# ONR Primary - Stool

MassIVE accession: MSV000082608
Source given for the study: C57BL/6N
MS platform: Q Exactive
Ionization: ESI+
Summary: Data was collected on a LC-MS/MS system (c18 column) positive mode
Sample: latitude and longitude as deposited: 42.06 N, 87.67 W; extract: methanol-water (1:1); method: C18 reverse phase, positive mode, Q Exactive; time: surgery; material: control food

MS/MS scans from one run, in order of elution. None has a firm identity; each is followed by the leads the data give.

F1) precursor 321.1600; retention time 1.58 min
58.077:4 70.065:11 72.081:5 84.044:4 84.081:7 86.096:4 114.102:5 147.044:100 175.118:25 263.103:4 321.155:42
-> Small ions: 84.081 C5H10N+, 70.065 C4H8N+. Formula candidates: C20H21N2O2+, score 0.26. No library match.

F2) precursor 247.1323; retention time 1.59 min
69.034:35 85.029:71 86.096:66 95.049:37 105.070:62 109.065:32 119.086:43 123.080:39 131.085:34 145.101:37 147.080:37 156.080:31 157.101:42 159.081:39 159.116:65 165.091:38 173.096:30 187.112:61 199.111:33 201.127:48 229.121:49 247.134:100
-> Losses from the precursor: H2O to 229.121, CH2O2 to 201.127, C2H4O2 to 187.112. Small ions: 159.116 C12H15+, 157.101 C12H13+, 145.101 C11H13+, 131.085 C10H11+, 123.080 C8H11O+, 119.086 C9H11+, 109.065 C7H9O+, 105.070 C8H9+, 95.049 C6H7O+, 86.096 C5H12N+, 85.029 C4H5O2+, 69.034 C4H5O+. Commonly read as 86.096 (leucine or isoleucine immonium), though other structures fit. No formula scored well. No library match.

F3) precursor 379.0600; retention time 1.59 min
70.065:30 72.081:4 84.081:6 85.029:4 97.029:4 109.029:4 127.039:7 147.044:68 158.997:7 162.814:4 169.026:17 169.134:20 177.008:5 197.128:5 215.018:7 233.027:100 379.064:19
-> Small ions: 169.134 C9H17N2O+, 127.039 C6H7O3+, 84.081 C5H10N+, 70.065 C4H8N+. Commonly read as 70.065 (proline immonium), though other structures fit. No formula scored well. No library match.

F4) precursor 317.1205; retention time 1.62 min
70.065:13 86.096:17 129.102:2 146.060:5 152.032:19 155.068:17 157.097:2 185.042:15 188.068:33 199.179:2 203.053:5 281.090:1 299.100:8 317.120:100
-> Losses from the precursor: C6H10O5 to 155.068. Small ions: 157.097 C7H13N2O2+, 129.102 C6H13N2O+, 86.096 C5H12N+, 70.065 C4H8N+. Commonly read as 86.096 (leucine or isoleucine immonium), 70.065 (proline immonium), though other structures fit. No formula scored well. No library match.

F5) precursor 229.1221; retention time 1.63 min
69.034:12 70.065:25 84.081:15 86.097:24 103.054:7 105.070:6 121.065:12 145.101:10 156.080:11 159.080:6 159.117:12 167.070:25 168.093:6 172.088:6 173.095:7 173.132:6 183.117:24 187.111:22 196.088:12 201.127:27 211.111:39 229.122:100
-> Losses from the precursor: H2O to 211.111, CO to 201.127, C2H2O to 187.111, CH2O2 to 183.117. Small ions: 173.132 C13H17+, 159.117 C12H15+, 156.080 C11H10N+, 145.101 C11H13+, 121.065 C8H9O+, 105.070 C8H9+, 103.054 C8H7+, 86.097 C5H12N+, 84.081 C5H10N+, 70.065 C4H8N+, 69.034 C4H5O+. Commonly read as 86.097 (leucine or isoleucine immonium), 84.081 (lysine or pipecolate immonium), 70.065 (proline immonium), though other structures fit. No formula scored well. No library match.

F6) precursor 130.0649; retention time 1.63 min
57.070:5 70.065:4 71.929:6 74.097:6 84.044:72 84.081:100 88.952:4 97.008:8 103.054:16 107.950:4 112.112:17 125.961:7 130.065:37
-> Best ion formula, uncertain: C9H8N+. Some main peaks are unassigned, so the spectrum may be mixed.

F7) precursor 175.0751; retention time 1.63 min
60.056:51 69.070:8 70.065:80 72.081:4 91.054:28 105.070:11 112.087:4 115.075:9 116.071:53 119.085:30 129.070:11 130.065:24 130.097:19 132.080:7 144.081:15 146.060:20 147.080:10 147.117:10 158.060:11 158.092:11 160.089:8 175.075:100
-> Losses from the precursor: CO to 147.080, CH2O2 to 129.070. Small ions: 130.097 C5H12N3O+, 130.065 C9H8N+, 129.070 C10H9+, 119.085 C9H11+, 105.070 C8H9+, 91.054 C7H7+, 70.065 C4H8N+, 69.070 C5H9+. Commonly read as 130.065 (indole methylene), 91.054 (benzyl or tropylium), 70.065 (proline immonium), though other structures fit. No formula scored well. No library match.

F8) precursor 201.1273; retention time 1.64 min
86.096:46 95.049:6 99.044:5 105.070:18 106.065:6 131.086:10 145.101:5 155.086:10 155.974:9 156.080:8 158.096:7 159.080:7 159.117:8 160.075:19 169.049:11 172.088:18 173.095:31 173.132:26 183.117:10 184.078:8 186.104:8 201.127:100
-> Losses from the precursor: H2O to 183.117, CO to 173.132, C2H4 to 173.095, C2H6O to 155.086. Small ions: 173.132 C13H17+, 159.117 C12H15+, 158.096 C11H12N+, 156.080 C11H10N+, 155.086 C12H11+, 145.101 C11H13+, 131.086 C10H11+, 105.070 C8H9+, 95.049 C6H7O+. No formula scored well. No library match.
